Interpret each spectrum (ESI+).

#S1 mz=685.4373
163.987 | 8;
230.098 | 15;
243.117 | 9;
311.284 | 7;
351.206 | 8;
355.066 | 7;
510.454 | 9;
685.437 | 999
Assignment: Tentative composition C37H67O7P2+. This scan alone may not settle the call. RT = 440 s

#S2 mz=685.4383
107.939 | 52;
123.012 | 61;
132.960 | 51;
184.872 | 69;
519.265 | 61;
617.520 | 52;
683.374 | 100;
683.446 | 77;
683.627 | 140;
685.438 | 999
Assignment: Tentative composition C42H63NaO4P+. Another ion of the same compound would help confirm this. RT = 485 s

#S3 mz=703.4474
194.982 | 75 <C6H5NaO4P+>;
439.197 | 167;
495.264 | 918 <C28H41NaO4P+>;
496.268 | 88;
551.325 | 999 <C32H49NaO4P+>;
552.332 | 86;
607.387 | 739 <C36H57NaO4P+>;
608.398 | 65;
663.452 | 631;
701.410 | 136
Assignment: Tentative composition C42H65NaO5P+. Confidence 0.87. RT = 508 s

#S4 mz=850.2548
149.020 | 31;
167.034 | 59 <C8H7O4+>;
223.048 | 234 <C10H9NO5+•>;
224.048 | 59;
225.028 | 92;
239.083 | 41;
266.985 | 47;
281.039 | 81;
282.037 | 42;
284.998 | 191;
286.001 | 34;
297.070 | 94;
299.051 | 353;
300.053 | 96;
301.047 | 67;
303.009 | 38;
341.007 | 115;
342.006 | 43;
355.062 | 999;
356.061 | 374 <C14H14NO10+>;
357.057 | 242;
358.060 | 41;
359.021 | 357;
360.020 | 99 <C12H10NO12+>;
361.023 | 81;
371.093 | 438;
372.095 | 157;
373.087 | 98;
374.078 | 42;
415.030 | 58 <C19H11O11+>;
429.083 | 303 <C21H17O10+>;
430.085 | 164;
431.085 | 46;
445.115 | 118 <C25H19NO7+•>;
446.119 | 33;
503.102 | 48 <C20H23O15+>
Assignment: Tentative composition C42H44NO18+. Another ion of the same compound would help confirm this. Confidence 0.75. RT = 456 s

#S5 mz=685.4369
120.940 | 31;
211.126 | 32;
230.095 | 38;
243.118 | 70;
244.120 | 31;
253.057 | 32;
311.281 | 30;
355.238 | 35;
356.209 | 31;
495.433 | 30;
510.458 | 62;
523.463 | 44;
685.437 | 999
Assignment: Tentative composition C37H67O7P2+. This scan alone may not settle the call. RT = 423 s

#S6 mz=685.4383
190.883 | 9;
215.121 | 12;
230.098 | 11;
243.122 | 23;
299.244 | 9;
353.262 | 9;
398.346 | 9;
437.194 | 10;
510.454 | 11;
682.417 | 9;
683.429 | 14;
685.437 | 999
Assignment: Tentative composition C37H67O7P2+. This scan alone may not settle the call. RT = 442 s

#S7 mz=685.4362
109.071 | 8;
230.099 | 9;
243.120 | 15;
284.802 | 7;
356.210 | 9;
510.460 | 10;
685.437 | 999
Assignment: Tentative composition C37H67O7P2+. This scan alone may not settle the call. RT = 438 s

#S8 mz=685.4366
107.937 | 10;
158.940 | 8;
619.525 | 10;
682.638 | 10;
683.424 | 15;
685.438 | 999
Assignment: Composition C42H63NaO4P+; not identified further. Another ion of the same compound would help confirm this. RT = 494 s

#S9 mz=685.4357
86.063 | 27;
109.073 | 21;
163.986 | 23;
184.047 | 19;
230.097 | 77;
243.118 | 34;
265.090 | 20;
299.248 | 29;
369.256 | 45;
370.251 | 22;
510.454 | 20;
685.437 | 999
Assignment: Tentative composition C37H67O7P2+. This scan alone may not settle the call. RT = 427 s

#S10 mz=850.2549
149.019 | 52;
167.033 | 89 <C8H7O4+>;
223.047 | 293 <C10H9NO5+•>;
224.047 | 68;
225.026 | 79;
226.029 | 27;
239.077 | 44 <C8H15O8+>;
268.962 | 28;
281.040 | 67;
284.999 | 170;
286.001 | 27;
297.072 | 79;
299.049 | 320;
300.049 | 110;
301.049 | 72;
341.012 | 75;
342.007 | 59;
343.000 | 37;
355.061 | 999;
356.060 | 394 <C11H16O13+•>;
357.061 | 179;
358.062 | 24;
359.021 | 297;
360.022 | 82;
361.019 | 56 <C16H9O10+>;
371.094 | 405;
372.096 | 85;
373.084 | 82;
415.035 | 48 <C12H15O16+>;
429.083 | 246 <C21H17O10+>;
430.083 | 176 <C13H20NO15+>;
431.081 | 41 <C17H19O13+>;
445.114 | 64 <C22H21O10+>;
446.115 | 55 <C14H24NO15+>;
447.110 | 28;
503.095 | 31
Assignment: Tentative composition C42H44NO18+. Another ion of the same compound would help confirm this. Confidence 0.73. RT = 460 s

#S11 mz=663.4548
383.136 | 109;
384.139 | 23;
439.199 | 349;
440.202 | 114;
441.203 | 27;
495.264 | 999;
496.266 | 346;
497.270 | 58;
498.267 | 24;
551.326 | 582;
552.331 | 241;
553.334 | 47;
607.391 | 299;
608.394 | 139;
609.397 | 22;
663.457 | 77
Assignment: Composition C42H64O4P+; not identified further. RT = 502 s

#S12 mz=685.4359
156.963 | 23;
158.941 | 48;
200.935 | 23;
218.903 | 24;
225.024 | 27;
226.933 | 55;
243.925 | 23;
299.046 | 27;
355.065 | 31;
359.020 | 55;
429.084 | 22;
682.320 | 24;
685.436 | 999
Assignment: Composition C42H63NaO4P+; not identified further. Another ion of the same compound would help confirm this. RT = 534 s

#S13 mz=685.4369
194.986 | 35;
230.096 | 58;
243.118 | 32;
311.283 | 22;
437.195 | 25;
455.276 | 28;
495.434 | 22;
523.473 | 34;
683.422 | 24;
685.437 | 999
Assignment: Tentative composition C37H67O7P2+. This scan alone may not settle the call. RT = 425 s

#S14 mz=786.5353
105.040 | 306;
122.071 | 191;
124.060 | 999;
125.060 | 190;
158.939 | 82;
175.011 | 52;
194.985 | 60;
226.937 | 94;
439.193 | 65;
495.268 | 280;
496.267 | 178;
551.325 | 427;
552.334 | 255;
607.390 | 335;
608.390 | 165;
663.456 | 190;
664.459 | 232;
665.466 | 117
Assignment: Low-mass fragments fit 125.060 C7H9O2+, 122.071 C6H8N3+. RT = 510 s

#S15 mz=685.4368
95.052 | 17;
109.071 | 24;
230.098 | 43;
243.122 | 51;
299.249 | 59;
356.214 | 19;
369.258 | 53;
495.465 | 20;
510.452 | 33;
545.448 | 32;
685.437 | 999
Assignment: Tentative composition C37H67O7P2+. This scan alone may not settle the call. RT = 428 s

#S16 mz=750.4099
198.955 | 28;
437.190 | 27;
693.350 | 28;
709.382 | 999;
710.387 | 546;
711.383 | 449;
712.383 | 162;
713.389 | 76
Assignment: Formula candidates: C34H67NNaO11P2+ (90% of fragment height). RT = 466 s

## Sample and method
Source given for the study: Skin microbe isolates
Acquired on: impact HD
Preparation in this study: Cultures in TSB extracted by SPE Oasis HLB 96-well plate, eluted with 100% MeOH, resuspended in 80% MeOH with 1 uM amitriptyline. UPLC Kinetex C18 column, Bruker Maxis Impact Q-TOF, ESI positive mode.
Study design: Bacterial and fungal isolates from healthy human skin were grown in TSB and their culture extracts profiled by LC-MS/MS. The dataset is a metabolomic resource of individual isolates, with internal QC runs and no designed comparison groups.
Medium: TSB
Extract: SPE HLB, 100% MeOH elution
Material: culture extract of skin isolate
Setting: human skin isolate
Project: Human Skin Microbiome Isolates
